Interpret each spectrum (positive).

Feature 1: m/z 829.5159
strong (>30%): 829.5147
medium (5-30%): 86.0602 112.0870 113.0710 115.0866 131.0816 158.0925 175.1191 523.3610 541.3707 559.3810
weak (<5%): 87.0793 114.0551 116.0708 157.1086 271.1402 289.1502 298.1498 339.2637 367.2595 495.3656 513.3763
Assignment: By mass alone: 131.0816 C5H11N2O2+, 116.0708 C5H10NO2+, 115.0866 C5H11N2O+, 114.0551 C5H8NO2+, 113.0710 C5H9N2O+, 86.0602 C4H8NO+. No confident formula. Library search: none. tR 189 s.

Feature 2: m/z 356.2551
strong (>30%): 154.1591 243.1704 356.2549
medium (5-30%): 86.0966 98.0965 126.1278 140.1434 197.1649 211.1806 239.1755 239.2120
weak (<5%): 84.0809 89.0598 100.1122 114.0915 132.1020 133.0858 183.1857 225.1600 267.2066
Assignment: C18H34N3O4+; most likely C18H33N3O4 as [M+H]+. No structure assigned. Class: Carboxylic acids and derivatives. (p = 0.79). tR 165 s.
Assigned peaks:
m/z 84.0809 C5H10N+
m/z 86.0966 C5H12N+
m/z 98.0965 C6H12N+
m/z 126.1278 C8H16N+
m/z 140.1434 C9H18N+
m/z 154.1591 C10H20N+
m/z 197.1649 C11H21N2O+
m/z 211.1806 C12H23N2O+
m/z 239.1755 C13H23N2O2+
m/z 239.2120 C14H27N2O+
m/z 243.1704 C12H23N2O3+
m/z 356.2549 precursor

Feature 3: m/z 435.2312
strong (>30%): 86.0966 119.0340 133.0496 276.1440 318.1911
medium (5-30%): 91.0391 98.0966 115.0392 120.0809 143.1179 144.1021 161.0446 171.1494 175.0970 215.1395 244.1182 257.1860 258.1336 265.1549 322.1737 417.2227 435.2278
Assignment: By mass alone: 120.0809 C8H10N+, 115.0392 C5H7O3+, 98.0966 C6H12N+, 91.0391 C3H7O3+, 86.0966 C5H12N+. Often a marker: 120.0809 (phenylalanine immonium), 86.0966 (leucine or isoleucine immonium); isomers are possible. No confident formula. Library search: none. tR 146 s.

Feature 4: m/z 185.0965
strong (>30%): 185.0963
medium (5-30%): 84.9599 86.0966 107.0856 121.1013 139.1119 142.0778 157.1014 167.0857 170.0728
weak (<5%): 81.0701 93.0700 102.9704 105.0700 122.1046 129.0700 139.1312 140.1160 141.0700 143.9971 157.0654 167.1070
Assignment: Neutral losses: H2O to 167.0857, CO to 157.1014, C2H4 to 157.0654. By mass alone: 157.1014 C12H13+, 141.0700 C11H9+, 129.0700 C10H9+, 121.1013 C9H13+, 107.0856 C8H11+, 105.0700 C8H9+, 93.0700 C7H9+. No confident formula. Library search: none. tR 157 s.

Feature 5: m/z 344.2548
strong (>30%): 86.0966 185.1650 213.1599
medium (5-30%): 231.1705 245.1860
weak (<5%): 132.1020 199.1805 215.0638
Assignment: [M+H]+ of C17H33N3O4; a weak lead is Val-Leu-Ile, CCC(C)C(NC(=O)C(CC(C)C)NC(=O)C(N)C(C)C)C(=O)O or something close to it. Class: Polypeptides. (p = 0.51). tR 146 s.
Assigned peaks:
m/z 86.0966 C5H12N+
m/z 185.1650 C10H21N2O+
m/z 199.1805 C11H23N2O+
m/z 213.1599 C11H21N2O2+
m/z 231.1705 C11H23N2O3+
m/z 245.1860 C12H25N2O3+ (C5H9NO lost)

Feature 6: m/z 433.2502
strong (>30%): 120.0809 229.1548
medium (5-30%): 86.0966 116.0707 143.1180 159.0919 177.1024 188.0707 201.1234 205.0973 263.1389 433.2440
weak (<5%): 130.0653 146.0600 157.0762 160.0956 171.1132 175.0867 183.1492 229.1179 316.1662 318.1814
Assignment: By mass alone: 159.0919 C10H11N2+, 120.0809 C8H10N+, 116.0707 C5H10NO2+, 86.0966 C5H12N+. Often a marker: 120.0809 (phenylalanine immonium), 86.0966 (leucine or isoleucine immonium); isomers are possible. No confident formula. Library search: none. tR 161 s.

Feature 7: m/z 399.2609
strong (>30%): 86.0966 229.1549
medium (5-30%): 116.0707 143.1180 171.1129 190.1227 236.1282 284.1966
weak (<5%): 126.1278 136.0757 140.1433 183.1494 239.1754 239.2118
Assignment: [M+H]+ of C19H34N4O5; a weak lead is Ile-Gly-Leu-Pro, CCC(C)C(N)C(=O)NCC(=O)NC(CC(C)C)C(=O)N1CCCC1C(=O)O or something close to it. (p = 0.51). tR 150 s.
Assigned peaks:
m/z 86.0966 C5H12N+
m/z 116.0707 C5H10NO2+
m/z 143.1180 C7H15N2O+
m/z 171.1129 C8H15N2O2+
m/z 190.1227 C12H16NO+
m/z 229.1549 C11H21N2O3+
m/z 236.1282 C13H18NO3+
m/z 284.1966 C14H26N3O3+

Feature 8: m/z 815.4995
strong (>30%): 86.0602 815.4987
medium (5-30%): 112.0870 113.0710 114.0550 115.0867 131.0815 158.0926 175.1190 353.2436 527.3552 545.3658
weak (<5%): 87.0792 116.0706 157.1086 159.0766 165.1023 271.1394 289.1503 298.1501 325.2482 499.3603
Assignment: By mass alone: 159.0766 C6H11N2O3+, 131.0815 C5H11N2O2+, 116.0706 C5H10NO2+, 115.0867 C5H11N2O+, 114.0550 C5H8NO2+, 113.0710 C5H9N2O+, 86.0602 C4H8NO+. No confident formula. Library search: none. tR 181 s.

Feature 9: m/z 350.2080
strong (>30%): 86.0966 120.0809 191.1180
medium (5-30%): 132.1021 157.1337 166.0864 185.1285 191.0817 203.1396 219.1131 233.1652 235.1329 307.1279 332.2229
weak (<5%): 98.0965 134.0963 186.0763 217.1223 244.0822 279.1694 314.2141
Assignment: [M+H]+ of C18H27N3O4; a weak lead is Ala-Phe-Ile, CCC(C)C(NC(=O)C(Cc1ccccc1)NC(=O)C(C)N)C(=O)O or something close to it. (p = 0.51). tR 158 s.
Structure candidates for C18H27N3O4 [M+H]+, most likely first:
Ala-Phe-Leu, CC(C)CC(NC(=O)C(Cc1ccccc1)NC(=O)C(C)N)C(=O)O 0.16
Ala-Phe-Ile, CCC(C)C(NC(=O)C(Cc1ccccc1)NC(=O)C(C)N)C(=O)O 0.12
something else 0.72
Assigned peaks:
m/z 86.0966 C5H12N+
m/z 120.0809 C8H10N+
m/z 132.1021 C6H14NO2+
m/z 157.1337 C8H17N2O+
m/z 166.0864 C9H12NO2+
m/z 185.1285 C9H17N2O2+
m/z 191.0817 C10H11N2O2+
m/z 191.1180 C11H15N2O+
m/z 203.1396 C9H19N2O3+
m/z 219.1131 C12H15N2O2+
m/z 233.1652 C14H21N2O+
m/z 235.1329 C14H19O3+

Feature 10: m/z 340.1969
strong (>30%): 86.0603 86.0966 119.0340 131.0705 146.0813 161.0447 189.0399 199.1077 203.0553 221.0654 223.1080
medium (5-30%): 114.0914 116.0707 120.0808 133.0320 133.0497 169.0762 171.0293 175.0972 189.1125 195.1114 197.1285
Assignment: By mass alone: 146.0813 C6H12NO3+, 120.0808 C8H10N+, 116.0707 C5H10NO2+, 86.0966 C5H12N+, 86.0603 C4H8NO+. Often a marker: 120.0808 (phenylalanine immonium), 86.0966 (leucine or isoleucine immonium); isomers are possible. No confident formula. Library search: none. tR 166 s.

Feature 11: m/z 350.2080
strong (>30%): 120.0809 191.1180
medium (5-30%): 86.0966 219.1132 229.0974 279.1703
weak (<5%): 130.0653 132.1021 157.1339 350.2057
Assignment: [M+H]+ of C18H27N3O4; a weak lead is Ala-Phe-Ile, CCC(C)C(NC(=O)C(Cc1ccccc1)NC(=O)C(C)N)C(=O)O or something close to it. (p = 0.52). tR 152 s.
Structure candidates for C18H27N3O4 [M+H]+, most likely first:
Ala-Phe-Leu, CC(C)CC(NC(=O)C(Cc1ccccc1)NC(=O)C(C)N)C(=O)O 0.16
Ala-Phe-Ile, CCC(C)C(NC(=O)C(Cc1ccccc1)NC(=O)C(C)N)C(=O)O 0.12
something else 0.72
Assigned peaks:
m/z 86.0966 C5H12N+
m/z 120.0809 C8H10N+
m/z 132.1021 C6H14NO2+
m/z 191.1180 C11H15N2O+
m/z 219.1132 C12H15N2O2+
m/z 279.1703 C15H23N2O3+ (C3H5NO lost)
m/z 350.2057 precursor

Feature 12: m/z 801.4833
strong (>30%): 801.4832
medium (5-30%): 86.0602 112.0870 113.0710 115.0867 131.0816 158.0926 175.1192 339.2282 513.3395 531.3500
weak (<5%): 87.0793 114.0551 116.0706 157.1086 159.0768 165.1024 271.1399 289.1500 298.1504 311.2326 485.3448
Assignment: By mass alone: 131.0816 C5H11N2O2+, 116.0706 C5H10NO2+, 115.0867 C5H11N2O+, 114.0551 C5H8NO2+, 113.0710 C5H9N2O+, 86.0602 C4H8NO+. No confident formula. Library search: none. tR 167 s.

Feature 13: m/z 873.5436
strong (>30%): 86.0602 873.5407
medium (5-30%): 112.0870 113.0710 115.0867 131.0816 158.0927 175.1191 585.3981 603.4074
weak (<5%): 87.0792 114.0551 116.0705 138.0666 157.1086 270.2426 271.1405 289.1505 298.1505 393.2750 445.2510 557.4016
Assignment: By mass alone: 131.0816 C5H11N2O2+, 116.0705 C5H10NO2+, 115.0867 C5H11N2O+, 114.0551 C5H8NO2+, 113.0710 C5H9N2O+, 86.0602 C4H8NO+. No confident formula. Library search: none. tR 186 s.

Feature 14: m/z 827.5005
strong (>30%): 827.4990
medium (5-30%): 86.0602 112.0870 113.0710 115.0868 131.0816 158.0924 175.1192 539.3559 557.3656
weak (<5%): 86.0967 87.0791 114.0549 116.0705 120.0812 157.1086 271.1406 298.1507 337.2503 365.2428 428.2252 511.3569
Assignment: C37H67N10O11+; most likely C37H66N10O11 as [M+H]+. No structure assigned. A better scan would help confirm this. (p = 0.83). tR 188 s.
Assigned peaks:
m/z 86.0602 C4H8NO+
m/z 86.0967 C5H12N+
m/z 112.0870 C5H10N3+
m/z 113.0710 C5H9N2O+
m/z 114.0549 C5H8NO2+
m/z 115.0868 C5H11N2O+
m/z 116.0705 C5H10NO2+
m/z 120.0812 C8H10N+
m/z 131.0816 C5H11N2O2+
m/z 157.1086 C6H13N4O+
m/z 158.0924 C6H12N3O2+
m/z 175.1192 C6H15N4O2+
m/z 337.2503 C19H33N2O3+
m/z 827.4990 precursor

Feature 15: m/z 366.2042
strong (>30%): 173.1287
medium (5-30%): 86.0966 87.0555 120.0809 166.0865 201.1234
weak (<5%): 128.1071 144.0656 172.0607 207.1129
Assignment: [M+H]+ of C18H27N3O5; a weak lead is Ser-Leu-Phe, CC(C)CC(NC(=O)C(N)CO)C(=O)NC(Cc1ccccc1)C(=O)O or something close to it. Class: Polypeptides. (p = 0.53). tR 153 s.
Structure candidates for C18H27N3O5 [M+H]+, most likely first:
Ser-Leu-Phe, CC(C)CC(NC(=O)C(N)CO)C(=O)NC(Cc1ccccc1)C(=O)O 0.26
Ser-Ile-Phe, CCC(C)C(NC(=O)C(N)CO)C(=O)NC(Cc1ccccc1)C(=O)O 0.07
something else 0.67
Assigned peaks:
m/z 86.0966 C5H12N+
m/z 87.0555 C3H7N2O+
m/z 120.0809 C8H10N+
m/z 166.0865 C9H12NO2+
m/z 173.1287 C8H17N2O2+
m/z 201.1234 C9H17N2O3+

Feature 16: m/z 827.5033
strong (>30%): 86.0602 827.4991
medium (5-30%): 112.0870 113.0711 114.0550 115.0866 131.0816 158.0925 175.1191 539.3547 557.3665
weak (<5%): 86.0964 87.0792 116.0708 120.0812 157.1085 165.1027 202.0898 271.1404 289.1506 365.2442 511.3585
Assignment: C37H67N10O11+; most likely C37H66N10O11 as [M+H]+. No structure assigned. A better scan would help confirm this. (p = 0.79). tR 184 s.
Assigned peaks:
m/z 86.0602 C4H8NO+
m/z 86.0964 C5H12N+
m/z 112.0870 C5H10N3+
m/z 113.0711 C5H9N2O+
m/z 114.0550 C5H8NO2+
m/z 115.0866 C5H11N2O+
m/z 116.0708 C5H10NO2+
m/z 120.0812 C8H10N+
m/z 131.0816 C5H11N2O2+
m/z 157.1085 C6H13N4O+
m/z 158.0925 C6H12N3O2+
m/z 165.1027 C9H13N2O+
m/z 175.1191 C6H15N4O2+
m/z 827.4991 precursor

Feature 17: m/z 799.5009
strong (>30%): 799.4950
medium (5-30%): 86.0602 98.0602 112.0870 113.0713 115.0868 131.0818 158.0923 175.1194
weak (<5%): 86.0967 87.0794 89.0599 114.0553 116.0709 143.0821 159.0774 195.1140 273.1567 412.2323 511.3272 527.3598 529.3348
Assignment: By mass alone: 158.0923 C6H12N3O2+, 116.0709 C5H10NO2+, 115.0868 C5H11N2O+, 114.0553 C5H8NO2+, 113.0713 C5H9N2O+, 89.0599 C4H9O2+, 86.0967 C5H12N+, 86.0602 C4H8NO+. Often a marker: 86.0967 (leucine or isoleucine immonium); isomers are possible. No confident formula. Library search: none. tR 177 s.

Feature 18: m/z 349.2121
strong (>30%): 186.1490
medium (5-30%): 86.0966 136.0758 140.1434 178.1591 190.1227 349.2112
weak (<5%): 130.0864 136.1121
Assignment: Best ion formula, uncertain: C19H29N2O4+. (p = 0.53). tR 186 s.
Assigned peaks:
m/z 86.0966 C5H12N+
m/z 130.0864 C6H12NO2+
m/z 136.0758 C8H10NO+
m/z 140.1434 C9H18N+
m/z 178.1591 C12H20N+
m/z 186.1490 C10H20NO2+
m/z 190.1227 C12H16NO+
m/z 349.2112 precursor

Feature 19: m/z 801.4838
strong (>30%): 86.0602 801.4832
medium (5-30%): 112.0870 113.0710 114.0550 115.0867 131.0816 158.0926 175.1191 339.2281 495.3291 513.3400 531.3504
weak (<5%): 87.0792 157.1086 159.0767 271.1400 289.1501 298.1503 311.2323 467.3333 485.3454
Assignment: By mass alone: 131.0816 C5H11N2O2+, 115.0867 C5H11N2O+, 114.0550 C5H8NO2+, 113.0710 C5H9N2O+, 86.0602 C4H8NO+. No confident formula. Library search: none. tR 162 s.

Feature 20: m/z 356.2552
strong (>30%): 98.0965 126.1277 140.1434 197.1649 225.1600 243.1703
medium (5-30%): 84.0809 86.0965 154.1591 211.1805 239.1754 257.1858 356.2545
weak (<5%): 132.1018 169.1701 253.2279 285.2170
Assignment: Best ion formula, uncertain: C18H34N3O4+. (p = 0.64). tR 172 s.
Assigned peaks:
m/z 84.0809 C5H10N+
m/z 86.0965 C5H12N+
m/z 98.0965 C6H12N+
m/z 126.1277 C8H16N+
m/z 140.1434 C9H18N+
m/z 154.1591 C10H20N+
m/z 169.1701 C10H21N2+
m/z 197.1649 C11H21N2O+
m/z 211.1805 C12H23N2O+
m/z 225.1600 C12H21N2O2+
m/z 239.1754 C13H23N2O2+
m/z 243.1703 C12H23N2O3+
m/z 257.1858 C13H25N2O3+ (C5H9NO lost)
m/z 356.2545 precursor

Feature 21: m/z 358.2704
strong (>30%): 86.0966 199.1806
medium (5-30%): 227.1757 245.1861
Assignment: C18H36N3O4+; most likely C18H35N3O4 as [M+H]+. No structure assigned. (p = 0.99). tR 160 s.
Structure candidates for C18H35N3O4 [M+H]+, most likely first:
Leu-leu-leu, CC(C)CC(N)C(=O)NC(CC(C)C)C(=O)NC(CC(C)C)C(=O)O 0.15
Ile-Ile-Ile, CCC(C)C(N)C(=O)NC(C(=O)NC(C(=O)O)C(C)CC)C(C)CC 0.04
something else 0.81
Assigned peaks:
m/z 86.0966 C5H12N+
m/z 199.1806 C11H23N2O+
m/z 227.1757 C12H23N2O2+
m/z 245.1861 C12H25N2O3+

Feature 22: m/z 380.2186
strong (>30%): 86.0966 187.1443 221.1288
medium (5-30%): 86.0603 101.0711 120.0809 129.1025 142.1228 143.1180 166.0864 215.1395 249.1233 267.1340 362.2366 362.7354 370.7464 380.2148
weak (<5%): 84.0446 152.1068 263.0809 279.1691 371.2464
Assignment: C19H30N3O5+; most likely C19H29N3O5 as [M+H]+. No structure assigned. Class: Polypeptides. (p = 0.96). tR 150 s.
Structure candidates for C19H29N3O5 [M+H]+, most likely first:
Thr-Phe-Ile, CCC(C)C(NC(=O)C(Cc1ccccc1)NC(=O)C(N)C(C)O)C(=O)O 0.16
Thr-Phe-Leu, CC(C)CC(NC(=O)C(Cc1ccccc1)NC(=O)C(N)C(C)O)C(=O)O 0.05
something else 0.79
Assigned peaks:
m/z 86.0603 C4H8NO+
m/z 86.0966 C5H12N+
m/z 101.0711 C4H9N2O+
m/z 120.0809 C8H10N+
m/z 129.1025 C6H13N2O+
m/z 142.1228 C8H16NO+
m/z 143.1180 C7H15N2O+
m/z 166.0864 C9H12NO2+
m/z 187.1443 C9H19N2O2+
m/z 215.1395 C10H19N2O3+
m/z 221.1288 C12H17N2O2+
m/z 249.1233 C13H17N2O3+
m/z 267.1340 C13H19N2O4+
m/z 380.2148 precursor

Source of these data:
Organism or sample type: Amycolatopsis
Instrument: Q-Exactive
Preparation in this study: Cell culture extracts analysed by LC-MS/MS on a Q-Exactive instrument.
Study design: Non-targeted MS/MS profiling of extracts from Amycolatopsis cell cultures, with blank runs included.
Sample: material: cell culture extract; method: Q-Exactive LC-MS/MS
Study: Amycolatopsis Extracts
